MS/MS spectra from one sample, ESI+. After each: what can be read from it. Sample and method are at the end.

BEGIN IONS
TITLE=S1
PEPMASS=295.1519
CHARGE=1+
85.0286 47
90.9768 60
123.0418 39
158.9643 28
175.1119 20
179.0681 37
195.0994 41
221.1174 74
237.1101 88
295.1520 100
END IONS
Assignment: Tentative composition C12H19N6O3+. The call may need more than this one scan. (p = 0.57). Observed at 9.6 min.
Candidates for C12H18N6O3 [M+H]+, with the chance of each: Puromycin aminonucleoside, CN(C)c1ncnc2c1ncn2C1OC(CO)C(N)C1O, p=0.44 | CN(C)c1ncnc2c1ncn2C1OC(CO)C(O)C1N, p=0.03 | other, p=0.53
Annotated peaks: m/z 85.0286 C4H5O2+ | m/z 179.0681 C6H7N6O+ | m/z 195.0994 C7H11N6O+ | m/z 237.1101 C9H13N6O2+ (loss of C3H6O) | m/z 295.1520 C12H19N6O3+ (precursor)

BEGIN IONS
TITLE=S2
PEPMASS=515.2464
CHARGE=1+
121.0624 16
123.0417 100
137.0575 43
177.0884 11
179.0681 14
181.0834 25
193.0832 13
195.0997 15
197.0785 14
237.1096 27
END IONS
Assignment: C23H40NaO11+; most likely C23H40O11 as [M+Na]+. No structure assigned. (p = 0.74). Observed at 9.6 min.
Annotated peaks: m/z 121.0624 C6H10NaO+ | m/z 123.0417 C5H8NaO2+ | m/z 137.0575 C6H10NaO2+ | m/z 177.0884 C9H14NaO2+ | m/z 179.0681 C8H12NaO3+ | m/z 181.0834 C8H14NaO3+ | m/z 193.0832 C9H14NaO3+ | m/z 195.0997 C9H16NaO3+ | m/z 197.0785 C8H14NaO4+ | m/z 237.1096 C11H18NaO4+

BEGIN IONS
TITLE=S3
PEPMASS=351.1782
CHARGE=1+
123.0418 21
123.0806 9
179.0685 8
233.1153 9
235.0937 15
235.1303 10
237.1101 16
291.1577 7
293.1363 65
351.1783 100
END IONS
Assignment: C17H28NaO6+; most likely C17H28O6 as [M+Na]+. No structure assigned. (p = 0.84). Observed at 9.6 min.
Annotated peaks: m/z 123.0418 C5H8NaO2+ | m/z 179.0685 C8H12NaO3+ | m/z 233.1153 C12H18NaO3+ | m/z 235.0937 C11H16NaO4+ | m/z 235.1303 C12H20NaO3+ | m/z 237.1101 C11H18NaO4+ | m/z 291.1577 C15H24NaO4+ (loss of C2H4O2) | m/z 293.1363 C14H22NaO5+ (loss of C3H6O) | m/z 351.1783 C17H28NaO6+ (precursor)

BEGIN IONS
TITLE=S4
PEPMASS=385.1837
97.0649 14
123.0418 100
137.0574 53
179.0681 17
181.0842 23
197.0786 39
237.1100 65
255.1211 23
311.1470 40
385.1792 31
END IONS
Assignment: Tentative composition C17H30NaO8+. (p = 0.62). Observed at 9.6 min.
Annotated peaks: m/z 97.0649 C6H9O+ | m/z 123.0418 C5H8NaO2+ | m/z 137.0574 C6H10NaO2+ | m/z 179.0681 C8H12NaO3+ | m/z 181.0842 C8H14NaO3+ | m/z 197.0786 C8H14NaO4+ | m/z 237.1100 C11H18NaO4+ | m/z 255.1211 C11H20NaO5+ | m/z 311.1470 C14H24NaO6+ (loss of C3H6O2) | m/z 385.1792 C17H30NaO8+ (precursor)

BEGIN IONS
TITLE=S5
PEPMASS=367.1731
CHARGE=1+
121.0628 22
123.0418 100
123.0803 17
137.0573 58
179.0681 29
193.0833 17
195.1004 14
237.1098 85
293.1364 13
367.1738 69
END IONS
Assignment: C17H28NaO7+; most likely C17H28O7 as [M+Na]+. No structure assigned. (p = 0.83). Observed at 9.6 min.
Annotated peaks: m/z 121.0628 C6H10NaO+ | m/z 123.0418 C5H8NaO2+ | m/z 137.0573 C6H10NaO2+ | m/z 179.0681 C8H12NaO3+ | m/z 193.0833 C9H14NaO3+ | m/z 237.1098 C11H18NaO4+ | m/z 293.1364 C14H22NaO5+ (loss of C3H6O2) | m/z 367.1738 C17H28NaO7+ (precursor)

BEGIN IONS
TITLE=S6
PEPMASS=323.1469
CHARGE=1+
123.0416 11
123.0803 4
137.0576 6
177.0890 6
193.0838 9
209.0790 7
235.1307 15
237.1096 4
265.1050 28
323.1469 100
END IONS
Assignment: C15H24NaO6+; most likely C15H24O6 as [M+Na]+. No structure assigned. (p = 0.86). Observed at 9.6 min.
Annotated peaks: m/z 123.0416 C5H8NaO2+ | m/z 137.0576 C6H10NaO2+ | m/z 177.0890 C9H14NaO2+ | m/z 193.0838 C9H14NaO3+ | m/z 209.0790 C9H14NaO4+ | m/z 235.1307 C12H20NaO3+ (loss of C3H4O3) | m/z 237.1096 C11H18NaO4+ (loss of C4H6O2) | m/z 265.1050 C12H18NaO5+ (loss of C3H6O) | m/z 323.1469 C15H24NaO6+ (precursor)

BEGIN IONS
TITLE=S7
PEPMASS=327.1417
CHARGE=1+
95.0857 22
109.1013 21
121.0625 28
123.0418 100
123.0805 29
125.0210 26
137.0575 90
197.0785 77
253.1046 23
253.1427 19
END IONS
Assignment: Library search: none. Candidate ion formulas, none certain: C14H24NaO7+ (score 0.23, explains 91%). Low-mass fragments fit 109.1013 C8H13+, 95.0857 C7H11+. Observed at 9.6 min.

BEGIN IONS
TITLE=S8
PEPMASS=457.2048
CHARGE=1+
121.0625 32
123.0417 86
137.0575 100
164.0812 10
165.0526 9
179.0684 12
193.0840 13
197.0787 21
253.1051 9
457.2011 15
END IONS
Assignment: C20H34NaO10+; most likely C20H34O10 as [M+Na]+. No structure assigned. (p = 0.84). Observed at 9.6 min.
Annotated peaks: m/z 121.0625 C6H10NaO+ | m/z 123.0417 C5H8NaO2+ | m/z 137.0575 C6H10NaO2+ | m/z 165.0526 C7H10NaO3+ | m/z 179.0684 C8H12NaO3+ | m/z 193.0840 C9H14NaO3+ | m/z 197.0787 C8H14NaO4+ | m/z 253.1051 C11H18NaO5+ | m/z 457.2011 C20H34NaO10+ (precursor)

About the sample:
Source given for the study: environmental samples
MS platform: Q Exactive
Study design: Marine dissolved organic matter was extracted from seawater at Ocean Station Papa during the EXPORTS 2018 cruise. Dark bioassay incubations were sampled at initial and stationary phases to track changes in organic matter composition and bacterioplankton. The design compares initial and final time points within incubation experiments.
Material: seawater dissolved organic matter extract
Setting: dark incubation experiment
Extract: PPL solid-phase extraction, methanol eluate
Project: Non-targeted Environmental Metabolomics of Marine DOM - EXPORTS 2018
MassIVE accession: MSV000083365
